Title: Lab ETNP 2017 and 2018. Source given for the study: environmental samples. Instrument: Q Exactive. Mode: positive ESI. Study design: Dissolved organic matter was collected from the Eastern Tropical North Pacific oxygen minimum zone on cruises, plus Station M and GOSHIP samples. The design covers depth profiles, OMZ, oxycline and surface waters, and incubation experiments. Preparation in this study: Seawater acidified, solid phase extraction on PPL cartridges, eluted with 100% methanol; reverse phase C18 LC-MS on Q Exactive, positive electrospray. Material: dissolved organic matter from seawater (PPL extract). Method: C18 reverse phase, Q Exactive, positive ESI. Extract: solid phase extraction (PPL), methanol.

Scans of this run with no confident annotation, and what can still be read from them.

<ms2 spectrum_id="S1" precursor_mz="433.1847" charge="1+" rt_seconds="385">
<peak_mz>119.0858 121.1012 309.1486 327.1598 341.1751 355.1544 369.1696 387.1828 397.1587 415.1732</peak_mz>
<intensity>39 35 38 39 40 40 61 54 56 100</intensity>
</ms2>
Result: Mass differences fit CH2O2 + H2O to 369.1696. Fragments with one fitting formula: 121.1012 C9H13+, 119.0858 C9H11+.

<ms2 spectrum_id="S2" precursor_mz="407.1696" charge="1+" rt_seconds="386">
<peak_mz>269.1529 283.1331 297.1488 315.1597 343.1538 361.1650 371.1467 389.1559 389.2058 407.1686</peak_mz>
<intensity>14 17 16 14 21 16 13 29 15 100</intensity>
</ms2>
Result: C21H27O8+; most likely C21H26O8 as [M+H]+. No structure assigned.
Peak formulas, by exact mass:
  269.1529 C18H21O2+
  283.1331 C18H19O3+
  297.1488 C19H21O3+
  315.1597 C19H23O4+ (C2H4O4 lost)
  343.1538 C20H23O5+ (CH2O2 + H2O lost)
  361.1650 C20H25O6+ (CH2O2 lost)
  407.1686 C21H27O8+ (precursor)

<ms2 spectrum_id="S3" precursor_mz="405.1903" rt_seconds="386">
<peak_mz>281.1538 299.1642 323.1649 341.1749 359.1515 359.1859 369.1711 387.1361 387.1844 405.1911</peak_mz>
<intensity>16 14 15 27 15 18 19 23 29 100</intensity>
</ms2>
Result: C22H29O7+; most likely C22H28O7 as [M+H]+. No structure assigned.
Peak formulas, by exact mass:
  281.1538 C19H21O2+
  299.1642 C19H23O3+
  323.1649 C21H23O3+ (CH6O4 lost)
  341.1749 C21H25O4+ (CH2O2 + H2O lost)
  359.1859 C21H27O5+ (CH2O2 lost)
  405.1911 C22H29O7+ (precursor)

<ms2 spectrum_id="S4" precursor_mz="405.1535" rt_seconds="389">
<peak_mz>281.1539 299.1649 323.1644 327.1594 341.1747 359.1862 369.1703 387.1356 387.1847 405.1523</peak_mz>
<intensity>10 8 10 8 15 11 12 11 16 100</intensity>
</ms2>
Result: Tentative composition C21H25O8+. This ion alone may not settle the call.
Peak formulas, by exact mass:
  281.1539 C19H21O2+
  299.1649 C19H23O3+
  327.1594 C20H23O4+ (CH2O4 lost)
  405.1523 C21H25O8+ (precursor)

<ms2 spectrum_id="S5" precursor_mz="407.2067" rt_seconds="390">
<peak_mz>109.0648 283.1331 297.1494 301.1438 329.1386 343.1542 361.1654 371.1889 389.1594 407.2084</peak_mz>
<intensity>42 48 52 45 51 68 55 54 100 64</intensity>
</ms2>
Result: C22H31O7+; most likely C22H30O7 as [M+H]+. No structure assigned.
Peak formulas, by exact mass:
  109.0648 C7H9O+
  297.1494 C19H21O3+
  301.1438 C18H21O4+
  329.1386 C19H21O5+ (C3H10O2 lost)
  343.1542 C20H23O5+ (C2H8O2 lost)
  361.1654 C20H25O6+ (C2H6O lost)
  407.2084 C22H31O7+ (precursor)

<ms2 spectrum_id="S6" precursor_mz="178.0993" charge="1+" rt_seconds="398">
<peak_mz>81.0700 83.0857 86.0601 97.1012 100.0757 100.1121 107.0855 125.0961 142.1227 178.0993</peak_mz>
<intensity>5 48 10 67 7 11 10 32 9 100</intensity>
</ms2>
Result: [M+H]+ of C8H16ClNO; best candidate, uncertain: 8-chlorooctanamide, NC(=O)CCCCCCCCl.
Structure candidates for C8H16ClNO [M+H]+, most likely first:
  0.64 8-chlorooctanamide, NC(=O)CCCCCCCCl
  0.36 something else
Peak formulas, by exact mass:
  81.0700 C6H9+ (C2H8ClNO lost)
  83.0857 C6H11+ (C2H6ClNO lost)
  86.0601 C4H8NO+ (C4H9Cl lost)
  97.1012 C7H13+ (CH4ClNO lost)
  100.0757 C5H10NO+ (C3H7Cl lost)
  100.1121 C6H14N+ (C2H3ClO lost)
  142.1227 C8H16NO+ (HCl lost)
  178.0993 C8H17ClNO+ (precursor)

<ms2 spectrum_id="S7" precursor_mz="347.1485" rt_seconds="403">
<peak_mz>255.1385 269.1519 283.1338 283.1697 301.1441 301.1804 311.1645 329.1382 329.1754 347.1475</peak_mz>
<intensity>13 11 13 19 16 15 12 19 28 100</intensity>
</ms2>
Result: C19H23O6+; most likely C19H22O6 as [M+H]+. No structure assigned.
Peak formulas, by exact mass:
  255.1385 C17H19O2+ (C2H4O4 lost)
  283.1338 C18H19O3+ (CH2O2 + H2O lost)
  301.1441 C18H21O4+ (CH2O2 lost)
  329.1382 C19H21O5+ (H2O lost)
  347.1475 C19H23O6+ (precursor)

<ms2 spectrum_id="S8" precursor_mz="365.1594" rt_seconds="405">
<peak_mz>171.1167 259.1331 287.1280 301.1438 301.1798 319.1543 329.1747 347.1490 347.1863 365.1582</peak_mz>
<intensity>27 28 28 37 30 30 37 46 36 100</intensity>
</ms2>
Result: C19H25O7+; most likely C19H24O7 as [M+H]+. No structure assigned.
Peak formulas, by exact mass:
  171.1167 C13H15+
  259.1331 C16H19O3+
  287.1280 C17H19O4+ (C2H6O3 lost)
  301.1438 C18H21O4+ (CH2O2 + H2O lost)
  319.1543 C18H23O5+ (CH2O2 lost)
  347.1490 C19H23O6+ (H2O lost)
  365.1582 C19H25O7+ (precursor)

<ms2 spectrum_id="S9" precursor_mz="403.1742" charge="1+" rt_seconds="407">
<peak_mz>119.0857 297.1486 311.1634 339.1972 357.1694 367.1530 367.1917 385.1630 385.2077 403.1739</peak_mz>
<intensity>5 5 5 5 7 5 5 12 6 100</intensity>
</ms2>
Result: Tentative composition C22H27O7+. A better scan would help confirm this.
Peak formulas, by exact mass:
  119.0857 C9H11+
  297.1486 C19H21O3+
  311.1634 C20H23O3+ (C2H4O4 lost)
  357.1694 C21H25O5+ (CH2O2 lost)
  403.1739 C22H27O7+ (precursor)

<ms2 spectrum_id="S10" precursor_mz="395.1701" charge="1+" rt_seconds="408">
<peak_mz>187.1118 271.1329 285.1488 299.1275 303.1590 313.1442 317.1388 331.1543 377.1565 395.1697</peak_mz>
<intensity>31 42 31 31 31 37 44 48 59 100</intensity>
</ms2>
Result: C20H27O8+; most likely C20H26O8 as [M+H]+. No structure assigned.
Peak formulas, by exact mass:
  187.1118 C13H15O+
  271.1329 C17H19O3+
  285.1488 C18H21O3+
  299.1275 C18H19O4+ (C2H8O4 lost)
  303.1590 C18H23O4+ (C2H4O4 lost)
  313.1442 C19H21O4+ (CH6O4 lost)
  317.1388 C18H21O5+ (C2H6O3 lost)
  331.1543 C19H23O5+ (CH2O2 + H2O lost)
  395.1697 C20H27O8+ (precursor)

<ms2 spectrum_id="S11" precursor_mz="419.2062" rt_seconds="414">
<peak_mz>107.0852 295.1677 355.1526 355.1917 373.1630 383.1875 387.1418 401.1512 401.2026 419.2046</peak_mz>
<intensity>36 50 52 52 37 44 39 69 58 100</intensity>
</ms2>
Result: Tentative composition C23H31O7+.

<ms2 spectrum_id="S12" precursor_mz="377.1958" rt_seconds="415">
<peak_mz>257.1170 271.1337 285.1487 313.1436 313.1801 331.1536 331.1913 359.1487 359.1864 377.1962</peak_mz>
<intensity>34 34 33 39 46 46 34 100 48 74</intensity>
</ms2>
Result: C21H29O6+; most likely C21H28O6 as [M+H]+. No structure assigned.
Peak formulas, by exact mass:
  257.1170 C16H17O3+
  271.1337 C17H19O3+
  285.1487 C18H21O3+ (C3H8O3 lost)
  313.1436 C19H21O4+ (C2H8O2 lost)
  313.1801 C20H25O3+ (CH2O2 + H2O lost)
  331.1536 C19H23O5+ (C2H6O lost)
  331.1913 C20H27O4+ (CH2O2 lost)
  359.1864 C21H27O5+ (H2O lost)
  377.1962 C21H29O6+ (precursor)

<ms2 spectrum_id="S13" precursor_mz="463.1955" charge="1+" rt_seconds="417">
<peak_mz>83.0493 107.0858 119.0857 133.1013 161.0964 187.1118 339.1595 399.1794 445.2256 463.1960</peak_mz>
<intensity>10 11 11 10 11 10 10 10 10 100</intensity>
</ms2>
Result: Tentative composition C24H31O9+. A better scan would help confirm this.
Structure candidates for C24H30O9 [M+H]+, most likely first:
  0.12 COC(=O)C1CC(OC(C)=O)C(=O)C2C1(C)CCC1C(=O)OC(C(O)c3ccco3)CC12C
  0.07 Retrocalamin, COC(=O)CC(O)C1(C)CC(=O)C(O)C2(C)C1CCC1(C)C(c3ccoc3)OC(=O)C3OC312
  0.04 COC(=O)C1CC(OC(C)=O)C(=O)C2C1(C)CCC1C(=O)OC(c3ccoc3CO)CC12C
  0.77 something else
Peak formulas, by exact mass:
  83.0493 C5H7O+
  107.0858 C8H11+
  119.0857 C9H11+
  133.1013 C10H13+
  161.0964 C11H13O+
  187.1118 C13H15O+
  339.1595 C21H23O4+
  399.1794 C23H27O6+ (CH2O2 + H2O lost)
  463.1960 C24H31O9+ (precursor)

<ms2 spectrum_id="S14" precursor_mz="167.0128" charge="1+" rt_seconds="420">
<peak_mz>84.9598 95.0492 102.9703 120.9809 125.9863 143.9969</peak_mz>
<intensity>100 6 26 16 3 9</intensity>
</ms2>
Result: Likely inorganic or metal-containing ion.

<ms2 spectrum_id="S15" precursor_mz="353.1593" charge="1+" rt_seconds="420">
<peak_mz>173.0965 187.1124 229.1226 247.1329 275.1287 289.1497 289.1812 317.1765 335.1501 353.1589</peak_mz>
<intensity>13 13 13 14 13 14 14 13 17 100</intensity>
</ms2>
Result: C18H25O7+; most likely C18H24O7 as [M+H]+. No structure assigned.
Peak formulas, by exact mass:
  173.0965 C12H13O+
  187.1124 C13H15O+
  229.1226 C15H17O2+
  247.1329 C15H19O3+
  275.1287 C16H19O4+ (C2H6O3 lost)
  335.1501 C18H23O6+ (H2O lost)
  353.1589 C18H25O7+ (precursor)

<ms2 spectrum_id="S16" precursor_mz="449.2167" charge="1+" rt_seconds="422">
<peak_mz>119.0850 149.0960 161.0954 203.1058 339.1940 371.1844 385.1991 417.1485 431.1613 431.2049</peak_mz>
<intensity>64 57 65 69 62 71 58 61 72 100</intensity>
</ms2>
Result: C24H33O8+; most likely C24H32O8 as [M+H]+. No structure assigned.
Peak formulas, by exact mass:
  119.0850 C9H11+
  149.0960 C10H13O+
  161.0954 C11H13O+
  371.1844 C22H27O5+ (C2H6O3 lost)

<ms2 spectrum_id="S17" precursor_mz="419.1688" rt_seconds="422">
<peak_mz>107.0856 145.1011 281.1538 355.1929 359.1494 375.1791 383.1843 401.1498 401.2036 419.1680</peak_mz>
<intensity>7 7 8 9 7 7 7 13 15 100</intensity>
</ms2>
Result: Tentative composition C22H27O8+. A better scan would help confirm this.
Peak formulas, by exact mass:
  107.0856 C8H11+
  145.1011 C11H13+
  281.1538 C19H21O2+
  359.1494 C20H23O6+ (C2H4O2 lost)
  419.1680 C22H27O8+ (precursor)

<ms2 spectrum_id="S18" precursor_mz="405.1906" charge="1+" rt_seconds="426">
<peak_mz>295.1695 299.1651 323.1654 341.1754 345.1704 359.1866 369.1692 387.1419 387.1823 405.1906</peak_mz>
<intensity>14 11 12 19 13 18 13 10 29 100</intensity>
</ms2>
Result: C22H29O7+; most likely C22H28O7 as [M+H]+. No structure assigned.
Peak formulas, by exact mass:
  295.1695 C20H23O2+
  299.1651 C19H23O3+
  341.1754 C21H25O4+ (CH2O2 + H2O lost)
  345.1704 C20H25O5+ (C2H4O2 lost)
  359.1866 C21H27O5+ (CH2O2 lost)
  369.1692 C22H25O5+ (2 H2O lost)
  405.1906 C22H29O7+ (precursor)

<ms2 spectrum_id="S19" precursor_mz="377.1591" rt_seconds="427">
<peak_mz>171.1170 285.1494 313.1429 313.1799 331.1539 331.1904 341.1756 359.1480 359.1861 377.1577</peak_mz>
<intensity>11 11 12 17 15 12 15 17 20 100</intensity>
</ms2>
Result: Ion formula C20H25O7+; adduct and structure open.
Peak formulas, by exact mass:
  171.1170 C13H15+
  285.1494 C18H21O3+ (C2H4O4 lost)
  313.1429 C19H21O4+ (CH2O2 + H2O lost)
  331.1539 C19H23O5+ (CH2O2 lost)
  377.1577 C20H25O7+ (precursor)

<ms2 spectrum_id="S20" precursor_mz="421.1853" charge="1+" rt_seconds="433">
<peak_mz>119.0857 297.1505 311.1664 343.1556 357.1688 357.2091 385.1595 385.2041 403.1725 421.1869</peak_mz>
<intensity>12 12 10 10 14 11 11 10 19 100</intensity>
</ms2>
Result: Ion formula C22H29O8+; adduct and structure open.

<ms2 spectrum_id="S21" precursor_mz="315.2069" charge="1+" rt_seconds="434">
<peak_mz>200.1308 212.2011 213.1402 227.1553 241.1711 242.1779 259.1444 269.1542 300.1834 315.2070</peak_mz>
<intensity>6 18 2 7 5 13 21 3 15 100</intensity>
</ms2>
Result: Ion formula C19H27N2O2+; adduct and structure open. A better scan would help confirm this.
Peak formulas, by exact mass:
  200.1308 C13H16N2+•
  227.1553 C15H19N2+ (C4H8O2 lost)
  241.1711 C16H21N2+ (C3H6O2 lost)
  242.1779 C16H22N2+•
  259.1444 C15H19N2O2+ (C4H8 lost)
  269.1542 C18H21O2+ (CH6N2 lost)
  300.1834 C18H24N2O2+•
  315.2070 C19H27N2O2+ (precursor)

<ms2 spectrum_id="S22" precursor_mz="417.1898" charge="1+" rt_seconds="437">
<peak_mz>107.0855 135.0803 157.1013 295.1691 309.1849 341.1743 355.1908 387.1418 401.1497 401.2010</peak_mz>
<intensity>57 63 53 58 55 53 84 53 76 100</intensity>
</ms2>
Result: Tentative composition C23H29O7+.
Peak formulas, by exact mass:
  107.0855 C8H11+
  135.0803 C9H11O+
  157.1013 C12H13+
  295.1691 C20H23O2+
  309.1849 C21H25O2+
  341.1743 C21H25O4+ (C2H4O3 lost)
  355.1908 C22H27O4+ (CH2O3 lost)

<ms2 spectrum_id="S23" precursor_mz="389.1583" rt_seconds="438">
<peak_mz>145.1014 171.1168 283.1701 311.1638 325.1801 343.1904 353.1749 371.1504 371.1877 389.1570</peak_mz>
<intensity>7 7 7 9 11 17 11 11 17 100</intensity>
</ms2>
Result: Tentative composition C19H26NaO7+.
Peak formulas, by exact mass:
  145.1014 C11H13+
  171.1168 C13H15+
  389.1570 C19H26NaO7+ (precursor)

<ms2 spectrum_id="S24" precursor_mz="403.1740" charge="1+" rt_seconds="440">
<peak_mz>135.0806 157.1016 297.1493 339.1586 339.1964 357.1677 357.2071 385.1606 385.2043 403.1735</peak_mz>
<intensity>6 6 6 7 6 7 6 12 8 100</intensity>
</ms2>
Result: Ion formula C22H27O7+; adduct and structure open. A better scan would help confirm this.
Peak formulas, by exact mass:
  135.0806 C9H11O+
  157.1016 C12H13+
  297.1493 C19H21O3+
  339.1586 C21H23O4+ (CH2O2 + H2O lost)
  403.1735 C22H27O7+ (precursor)

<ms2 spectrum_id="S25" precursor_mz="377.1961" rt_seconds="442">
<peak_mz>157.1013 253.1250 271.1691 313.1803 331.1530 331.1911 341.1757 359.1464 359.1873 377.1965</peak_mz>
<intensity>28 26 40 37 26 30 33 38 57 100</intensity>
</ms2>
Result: C21H29O6+; most likely C21H28O6 as [M+H]+. No structure assigned.
Peak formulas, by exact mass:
  157.1013 C12H13+
  271.1691 C18H23O2+
  313.1803 C20H25O3+ (CH2O2 + H2O lost)
  331.1911 C20H27O4+ (CH2O2 lost)
  341.1757 C21H25O4+ (2 H2O lost)
  377.1965 C21H29O6+ (precursor)

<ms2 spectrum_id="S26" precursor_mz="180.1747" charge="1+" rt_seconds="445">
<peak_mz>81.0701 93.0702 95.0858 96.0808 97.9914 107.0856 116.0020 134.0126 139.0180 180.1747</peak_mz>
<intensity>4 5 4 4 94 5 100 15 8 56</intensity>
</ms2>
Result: Ion formula C12H22N+; adduct and structure open. A better scan would help confirm this. Much of the strong signal is not assigned to this ion.

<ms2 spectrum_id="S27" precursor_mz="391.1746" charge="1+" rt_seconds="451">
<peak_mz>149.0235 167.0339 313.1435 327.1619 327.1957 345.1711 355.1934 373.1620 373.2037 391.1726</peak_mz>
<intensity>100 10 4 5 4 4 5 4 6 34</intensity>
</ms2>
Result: C21H27O7+; most likely C21H26O7 as [M+H]+. No structure assigned.
Peak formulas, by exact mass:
  149.0235 C8H5O3+
  167.0339 C8H7O4+
  391.1726 C21H27O7+ (precursor)

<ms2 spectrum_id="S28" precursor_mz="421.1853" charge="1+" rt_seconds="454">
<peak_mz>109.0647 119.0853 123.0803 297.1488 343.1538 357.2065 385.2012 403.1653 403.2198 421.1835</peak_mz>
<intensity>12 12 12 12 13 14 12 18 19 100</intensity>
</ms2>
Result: Tentative composition C22H29O8+.
Peak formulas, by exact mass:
  109.0647 C7H9O+
  119.0853 C9H11+
  123.0803 C8H11O+
  297.1488 C19H21O3+
  343.1538 C20H23O5+ (C2H6O3 lost)
  421.1835 C22H29O8+ (precursor)

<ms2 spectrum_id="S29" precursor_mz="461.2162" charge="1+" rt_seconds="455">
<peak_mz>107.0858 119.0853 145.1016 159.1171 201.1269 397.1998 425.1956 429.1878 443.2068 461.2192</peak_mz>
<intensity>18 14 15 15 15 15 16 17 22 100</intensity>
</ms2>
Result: Tentative composition C25H33O8+.
Peak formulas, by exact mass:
  107.0858 C8H11+
  119.0853 C9H11+
  145.1016 C11H13+
  159.1171 C12H15+
  201.1269 C14H17O+
  425.1956 C25H29O6+ (2 H2O lost)
  443.2068 C25H31O7+ (H2O lost)
  461.2192 C25H33O8+ (precursor)

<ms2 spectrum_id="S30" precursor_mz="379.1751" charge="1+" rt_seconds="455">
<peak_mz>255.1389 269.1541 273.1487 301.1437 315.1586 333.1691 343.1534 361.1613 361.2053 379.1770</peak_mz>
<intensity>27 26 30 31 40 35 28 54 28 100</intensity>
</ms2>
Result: C20H27O7+; most likely C20H26O7 as [M+H]+. No structure assigned.
Peak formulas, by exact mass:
  255.1389 C17H19O2+
  269.1541 C18H21O2+
  273.1487 C17H21O3+
  301.1437 C18H21O4+ (C2H6O3 lost)
  315.1586 C19H23O4+ (CH2O2 + H2O lost)
  333.1691 C19H25O5+ (CH2O2 lost)
  343.1534 C20H23O5+ (2 H2O lost)
  379.1770 C20H27O7+ (precursor)
